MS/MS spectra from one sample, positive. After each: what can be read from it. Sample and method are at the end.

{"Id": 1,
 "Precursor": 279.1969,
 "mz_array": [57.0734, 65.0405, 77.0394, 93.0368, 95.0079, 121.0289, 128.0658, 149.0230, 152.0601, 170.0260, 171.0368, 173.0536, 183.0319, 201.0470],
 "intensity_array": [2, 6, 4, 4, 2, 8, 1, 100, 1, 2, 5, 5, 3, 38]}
C17H27O3+; most likely C17H26O3 as [M+H]+. No structure assigned. It comes off at 39.8 min.

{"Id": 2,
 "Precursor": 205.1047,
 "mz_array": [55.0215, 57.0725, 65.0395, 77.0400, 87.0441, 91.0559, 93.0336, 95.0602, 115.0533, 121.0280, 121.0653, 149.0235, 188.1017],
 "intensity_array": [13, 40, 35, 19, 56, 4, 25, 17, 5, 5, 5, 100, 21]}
Low-mass fragments fit 95.0602 C5H7N2+, 65.0395 C5H5+. No formula scored well. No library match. It comes off at 39.3 min.

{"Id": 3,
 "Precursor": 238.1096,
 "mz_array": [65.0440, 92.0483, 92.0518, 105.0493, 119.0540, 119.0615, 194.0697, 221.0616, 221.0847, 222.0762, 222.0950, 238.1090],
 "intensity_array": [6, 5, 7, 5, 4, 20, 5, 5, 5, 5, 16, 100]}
Neutral losses: NH3 to 221.0847, C6H10O4 to 92.0518. No formula scored well. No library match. It comes off at 39.7 min.

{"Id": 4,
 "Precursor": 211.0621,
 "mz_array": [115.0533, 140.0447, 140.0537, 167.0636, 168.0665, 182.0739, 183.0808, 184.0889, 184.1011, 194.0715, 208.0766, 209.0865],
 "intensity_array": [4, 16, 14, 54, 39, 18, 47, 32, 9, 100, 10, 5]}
No formula scored well. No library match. It comes off at 39.8 min.

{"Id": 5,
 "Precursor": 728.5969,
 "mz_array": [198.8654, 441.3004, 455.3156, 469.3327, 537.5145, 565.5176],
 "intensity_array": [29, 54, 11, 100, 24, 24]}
Candidate ion formulas, none certain: C42H83NO6P+ (score 0.28, explains 85%). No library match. It comes off at 39.4 min.

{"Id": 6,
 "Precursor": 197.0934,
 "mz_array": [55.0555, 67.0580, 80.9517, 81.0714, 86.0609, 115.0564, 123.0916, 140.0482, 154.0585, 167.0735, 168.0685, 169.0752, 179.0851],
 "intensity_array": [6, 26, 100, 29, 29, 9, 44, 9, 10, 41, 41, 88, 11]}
Low-mass fragments fit 123.0916 C7H11N2+, 86.0609 C4H8NO+. No formula scored well. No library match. It comes off at 39.0 min.

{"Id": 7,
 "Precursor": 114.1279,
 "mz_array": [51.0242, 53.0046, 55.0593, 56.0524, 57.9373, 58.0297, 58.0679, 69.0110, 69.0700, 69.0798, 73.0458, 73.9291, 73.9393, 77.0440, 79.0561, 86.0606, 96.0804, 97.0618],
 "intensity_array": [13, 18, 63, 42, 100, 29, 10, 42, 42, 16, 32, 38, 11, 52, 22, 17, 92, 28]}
Tentative composition C7H16N+. Some main peaks are unassigned, so the spectrum may be mixed. It comes off at 39.0 min.

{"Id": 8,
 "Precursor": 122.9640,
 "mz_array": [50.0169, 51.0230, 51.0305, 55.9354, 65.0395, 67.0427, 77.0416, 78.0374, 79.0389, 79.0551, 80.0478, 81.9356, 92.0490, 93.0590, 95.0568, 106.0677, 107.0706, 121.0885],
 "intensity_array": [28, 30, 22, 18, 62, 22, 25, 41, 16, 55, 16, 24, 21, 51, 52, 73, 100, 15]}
No formula scored well. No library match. It comes off at 39.4 min.

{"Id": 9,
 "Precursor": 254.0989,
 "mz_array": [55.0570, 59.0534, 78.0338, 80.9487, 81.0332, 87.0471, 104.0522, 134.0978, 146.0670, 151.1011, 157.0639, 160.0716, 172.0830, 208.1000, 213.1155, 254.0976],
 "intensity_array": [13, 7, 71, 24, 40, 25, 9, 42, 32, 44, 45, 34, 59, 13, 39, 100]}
Low-mass fragments fit 134.0978 C9H12N+, 78.0338 C5H4N+. No formula scored well. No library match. It comes off at 39.4 min.

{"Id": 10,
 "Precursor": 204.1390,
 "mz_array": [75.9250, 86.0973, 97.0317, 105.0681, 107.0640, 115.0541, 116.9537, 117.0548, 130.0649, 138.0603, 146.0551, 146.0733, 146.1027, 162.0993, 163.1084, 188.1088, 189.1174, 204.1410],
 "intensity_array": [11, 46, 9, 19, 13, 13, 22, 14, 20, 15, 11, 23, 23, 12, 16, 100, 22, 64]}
Low-mass fragments fit 130.0649 C9H8N+, 115.0541 C9H7+, 86.0973 C5H12N+. Possible markers: 130.0649 (indole methylene), 86.0973 (leucine or isoleucine immonium). No formula scored well. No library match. It comes off at 39.5 min.

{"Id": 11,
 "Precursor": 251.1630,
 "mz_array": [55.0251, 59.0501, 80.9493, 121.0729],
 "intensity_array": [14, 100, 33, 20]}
C15H23O3+; most likely C15H22O3 as [M+H]+. No structure assigned. Confidence 0.71. It comes off at 39.1 min.
Fragment ions: 59.0501 C3H7O+

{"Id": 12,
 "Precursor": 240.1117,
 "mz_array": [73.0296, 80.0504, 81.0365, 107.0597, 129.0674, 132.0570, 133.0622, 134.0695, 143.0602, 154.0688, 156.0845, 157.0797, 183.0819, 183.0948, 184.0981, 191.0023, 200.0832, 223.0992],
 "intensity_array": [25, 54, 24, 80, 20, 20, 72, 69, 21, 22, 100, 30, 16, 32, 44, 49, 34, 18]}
Low-mass fragments fit 143.0602 C9H7N2+, 80.0504 C5H6N+, 73.0296 C3H5O2+. No formula scored well. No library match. It comes off at 39.3 min.

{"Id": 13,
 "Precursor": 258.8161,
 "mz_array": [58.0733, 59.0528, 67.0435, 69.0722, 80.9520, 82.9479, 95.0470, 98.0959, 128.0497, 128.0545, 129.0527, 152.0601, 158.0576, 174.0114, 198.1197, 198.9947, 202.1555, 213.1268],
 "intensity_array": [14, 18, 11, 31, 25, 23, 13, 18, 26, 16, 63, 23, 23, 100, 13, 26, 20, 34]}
No formula scored well. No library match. It comes off at 39.7 min.

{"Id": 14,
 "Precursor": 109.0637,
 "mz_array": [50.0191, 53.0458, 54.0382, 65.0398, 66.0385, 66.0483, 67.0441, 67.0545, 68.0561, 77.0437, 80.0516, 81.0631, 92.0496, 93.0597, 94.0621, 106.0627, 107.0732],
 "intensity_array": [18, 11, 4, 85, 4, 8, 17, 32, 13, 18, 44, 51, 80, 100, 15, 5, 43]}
Neutral losses: C2H2O to 67.0545. Low-mass fragments fit 67.0545 C5H7+, 65.0398 C5H5+. No formula scored well. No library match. It comes off at 39.7 min.

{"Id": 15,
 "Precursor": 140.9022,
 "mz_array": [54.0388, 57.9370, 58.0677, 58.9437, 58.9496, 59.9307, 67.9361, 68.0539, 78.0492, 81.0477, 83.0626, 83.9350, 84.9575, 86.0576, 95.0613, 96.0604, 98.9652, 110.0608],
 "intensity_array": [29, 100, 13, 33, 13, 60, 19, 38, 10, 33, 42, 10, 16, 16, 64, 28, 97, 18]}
No formula scored well. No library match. It comes off at 39.0 min.

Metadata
Source given for the study: vinegar
Acquired on: Agilent 5977B,  TripleTOF5600
Material: commercial vinegar
Title: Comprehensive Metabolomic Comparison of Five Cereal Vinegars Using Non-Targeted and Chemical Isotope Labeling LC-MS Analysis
Tags: GC-MS, LC-MS
